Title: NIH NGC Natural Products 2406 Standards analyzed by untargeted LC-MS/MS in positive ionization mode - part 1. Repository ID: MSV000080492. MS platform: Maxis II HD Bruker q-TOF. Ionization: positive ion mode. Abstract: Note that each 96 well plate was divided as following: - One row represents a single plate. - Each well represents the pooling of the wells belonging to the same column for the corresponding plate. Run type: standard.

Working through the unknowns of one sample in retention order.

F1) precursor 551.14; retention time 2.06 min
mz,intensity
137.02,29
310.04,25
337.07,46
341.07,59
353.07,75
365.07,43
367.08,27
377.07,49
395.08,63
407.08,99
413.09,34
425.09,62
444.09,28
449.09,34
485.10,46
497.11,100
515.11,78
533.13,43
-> Best ion formula, uncertain: C25H27O14+.
Possible structures for C25H26O14 [M+H]+ (probability): 6,8-Di-C-arabionopyranosylluteolin, O=c1cc(-c2ccc(O)c(O)c2)oc2c(C3OCC(O)C(O)C3O)c(O)c(C3OCC(O)C(O)C3O)c(O)c12: 0.21; something else: 0.79

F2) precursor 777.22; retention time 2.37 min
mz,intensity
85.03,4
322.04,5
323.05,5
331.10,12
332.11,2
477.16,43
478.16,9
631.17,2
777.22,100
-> Ion C34H42NaO19+, likely [M+Na]+ of C34H42O19; structure open. Likely class: Flavonoids.
Possible structures for C34H42O19 [M+Na]+ (probability): COc1cc(O)c2c(=O)c(OC3OC(COC4OC(C)C(OC5OC(C)C(O)C(O)C5O)C(O)C4O)C(O)C(O)C3O)c(-c3ccc(O)cc3)oc2c1: 0.05; Kaempferol 4'-methyl ether 3-(4Rha-rhamnosylrutinoside), COc1ccc(-c2oc3cc(O)cc(O)c3c(=O)c2OC2OC(COC3OC(C)C(OC4OC(C)C(O)C(O)C4O)C(O)C3O)C(O)C(O)C2O)cc1: 0.04; COc1cc(O)c2c(=O)c(O)c(-c3ccc(OC4OC(COC5OC(C)C(O)C(OC6OC(C)C(O)C(O)C6O)C5O)C(O)C(O)C4O)cc3)oc2c1: 0.04; something else: 0.87

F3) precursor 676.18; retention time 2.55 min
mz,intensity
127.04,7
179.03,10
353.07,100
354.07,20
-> Tentatively Rutarensin, COc1cc2cc(Oc3ccc4ccc(=O)oc4c3)c(=O)oc2cc1OC1OC(COC(=O)CC(C)(O)CC(=O)O)C(O)C(O)C1O or a related isomer (C31H30O16, [M+NH4]+).
Possible structures for C31H30O16 [M+NH4]+ (probability): Rutarensin, COc1cc2cc(Oc3ccc4ccc(=O)oc4c3)c(=O)oc2cc1OC1OC(COC(=O)CC(C)(O)CC(=O)O)C(O)C(O)C1O: 0.59; something else: 0.41

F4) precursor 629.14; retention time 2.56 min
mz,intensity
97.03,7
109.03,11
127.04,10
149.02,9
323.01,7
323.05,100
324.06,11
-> Tentatively CC(O)(CC(=O)O)CC(=O)OCC1OC(Oc2ccc3cc(Oc4ccc5ccc(=O)oc5c4)c(=O)oc3c2)C(O)C(O)C1O or a related isomer (C30H28O15, [M+H]+).
Possible structures for C30H28O15 [M+H]+ (probability): CC(O)(CC(=O)O)CC(=O)OCC1OC(Oc2ccc3cc(Oc4ccc5ccc(=O)oc5c4)c(=O)oc3c2)C(O)C(O)C1O: 0.53; something else: 0.47

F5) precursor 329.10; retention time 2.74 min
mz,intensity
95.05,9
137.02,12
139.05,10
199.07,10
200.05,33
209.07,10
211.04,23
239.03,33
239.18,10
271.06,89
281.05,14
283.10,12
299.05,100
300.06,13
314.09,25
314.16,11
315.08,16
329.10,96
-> Best ion formula, uncertain: C18H17O6+. This scan alone may not settle the call.

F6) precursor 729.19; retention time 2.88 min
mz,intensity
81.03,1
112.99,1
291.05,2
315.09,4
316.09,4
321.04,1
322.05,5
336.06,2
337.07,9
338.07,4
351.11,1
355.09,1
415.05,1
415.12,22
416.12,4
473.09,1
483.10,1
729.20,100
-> Tentatively Isolinariinn C, COc1ccc(-c2cc(=O)c3c(O)c(OC)c(OC4OC(COC5OC(C)C(O)C(OC(C)=O)C5OC(C)=O)C(O)C(O)C4O)cc3o2)cc1 or a related isomer (C33H38O17, [M+Na]+).
Possible structures for C33H38O17 [M+Na]+ (probability): Isolinariinn C, COc1ccc(-c2cc(=O)c3c(O)c(OC)c(OC4OC(COC5OC(C)C(O)C(OC(C)=O)C5OC(C)=O)C(O)C(O)C4O)cc3o2)cc1: 0.54; COc1ccc(-c2cc(=O)c3c(O)c(OC)c(OC4OC(COC5OC(C)C(OC(C)=O)C(OC(C)=O)C5O)C(O)C(O)C4O)cc3o2)cc1: 0.14; COc1ccc(-c2cc(=O)c3c(O)c(OC)c(OC4OC(COC5OC(C)C(OC(C)=O)C(O)C5OC(C)=O)C(O)C(O)C4O)cc3o2)cc1: 0.13; something else: 0.19

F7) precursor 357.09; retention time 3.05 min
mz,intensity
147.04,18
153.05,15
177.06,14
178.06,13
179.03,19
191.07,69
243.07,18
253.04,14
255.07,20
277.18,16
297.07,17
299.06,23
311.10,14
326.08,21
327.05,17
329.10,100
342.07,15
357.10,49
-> Best ion formula, uncertain: C19H17O7+.
Possible structures for C19H18O8 [M+H-H2O]+ (probability): 6-Deoxyclitoracetal, COc1cc(O)c2c(c1)OC1COc3cc(OC)c(OC)cc3C1(O)C2=O: 0.14; something else: 0.86
